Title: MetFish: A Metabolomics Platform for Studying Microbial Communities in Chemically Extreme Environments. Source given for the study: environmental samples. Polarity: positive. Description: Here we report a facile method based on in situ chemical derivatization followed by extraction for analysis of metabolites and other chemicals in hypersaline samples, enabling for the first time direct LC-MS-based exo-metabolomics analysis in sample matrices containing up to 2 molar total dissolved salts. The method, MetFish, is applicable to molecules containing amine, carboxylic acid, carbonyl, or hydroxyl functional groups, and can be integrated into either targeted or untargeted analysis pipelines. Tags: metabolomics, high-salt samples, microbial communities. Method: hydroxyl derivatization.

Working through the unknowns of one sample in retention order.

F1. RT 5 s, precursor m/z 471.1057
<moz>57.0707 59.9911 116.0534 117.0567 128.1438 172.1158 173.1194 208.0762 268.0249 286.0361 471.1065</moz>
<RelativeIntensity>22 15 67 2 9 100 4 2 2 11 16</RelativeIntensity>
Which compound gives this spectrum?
Reads as aluminium adduct ion (AlC17H25O12Na+).

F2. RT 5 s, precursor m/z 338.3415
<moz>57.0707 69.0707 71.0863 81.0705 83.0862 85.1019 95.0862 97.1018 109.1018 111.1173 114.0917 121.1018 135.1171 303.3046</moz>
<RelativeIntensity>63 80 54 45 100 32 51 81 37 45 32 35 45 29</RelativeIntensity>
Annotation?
C22H44NO+; most likely C22H43NO as [M+H]+. No structure assigned. Likely class: Fatty Acyls.
Peaks:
57.0707: C4H9+
69.0707: C5H9+
71.0863: C5H11+
81.0705: C6H9+
83.0862: C6H11+
85.1019: C6H13+
95.0862: C7H11+
97.1018: C7H13+
109.1018: C8H13+
111.1173: C8H15+
114.0917: C6H12NO+
121.1018: C9H13+
135.1171: C10H15+

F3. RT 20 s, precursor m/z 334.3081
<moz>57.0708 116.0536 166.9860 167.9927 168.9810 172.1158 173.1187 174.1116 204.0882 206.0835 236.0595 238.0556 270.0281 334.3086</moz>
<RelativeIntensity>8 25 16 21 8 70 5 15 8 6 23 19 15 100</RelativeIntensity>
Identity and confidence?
Fragments with one fitting formula: 57.0708 C4H9+. Formula: undetermined. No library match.

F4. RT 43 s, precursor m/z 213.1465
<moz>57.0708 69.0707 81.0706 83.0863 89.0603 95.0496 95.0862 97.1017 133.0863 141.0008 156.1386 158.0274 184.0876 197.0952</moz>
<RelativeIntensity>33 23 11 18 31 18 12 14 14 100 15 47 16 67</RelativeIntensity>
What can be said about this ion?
Fragments with one fitting formula: 89.0603 C4H9O2+, 57.0708 C4H9+. Often a marker: 89.0603 (polyethylene glycol unit); isomers are possible. Formula: undetermined. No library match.

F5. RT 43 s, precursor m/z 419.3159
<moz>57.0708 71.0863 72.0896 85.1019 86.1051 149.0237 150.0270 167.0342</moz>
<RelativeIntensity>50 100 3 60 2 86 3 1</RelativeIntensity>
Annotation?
C26H43O4+; most likely C26H42O4 as [M+H]+. No structure assigned. Likely class: Benzene and substituted derivatives.
Peaks:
57.0708: C4H9+
71.0863: C5H11+
85.1019: C6H13+
149.0237: C8H5O3+
Ranked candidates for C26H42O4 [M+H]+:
30% Diisononyl phthalate, CC(C)CCCCCCOC(=O)c1ccccc1C(=O)OCCCCCCC(C)C
5% Bis(3,5,5-trimethylhexyl) phthalate, CC(CCOC(=O)c1ccccc1C(=O)OCCC(C)CC(C)(C)C)CC(C)(C)C
3% bis(2,4-dimethylheptyl) benzene-1,2-dicarboxylate, CCCC(C)CC(C)COC(=O)c1ccccc1C(=O)OCC(C)CC(C)CCC
62% not listed

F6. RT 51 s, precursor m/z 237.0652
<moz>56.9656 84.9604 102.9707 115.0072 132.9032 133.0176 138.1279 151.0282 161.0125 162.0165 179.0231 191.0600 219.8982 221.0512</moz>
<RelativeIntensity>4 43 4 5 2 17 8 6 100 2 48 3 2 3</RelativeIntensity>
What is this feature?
Reads as calcium adduct ion (CaC7H17O6+).

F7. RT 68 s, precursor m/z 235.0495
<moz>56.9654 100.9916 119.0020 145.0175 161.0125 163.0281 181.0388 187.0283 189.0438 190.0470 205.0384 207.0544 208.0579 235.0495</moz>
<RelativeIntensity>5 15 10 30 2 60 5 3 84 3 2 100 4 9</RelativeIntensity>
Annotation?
Reads as metal adduct ion.

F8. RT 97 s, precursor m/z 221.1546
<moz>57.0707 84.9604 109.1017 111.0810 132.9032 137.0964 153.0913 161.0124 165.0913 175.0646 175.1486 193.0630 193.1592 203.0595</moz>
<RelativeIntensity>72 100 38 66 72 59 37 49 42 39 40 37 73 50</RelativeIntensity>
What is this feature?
Ion formula probably C14H21O2+. Some main peaks are unassigned, so the spectrum may be mixed.
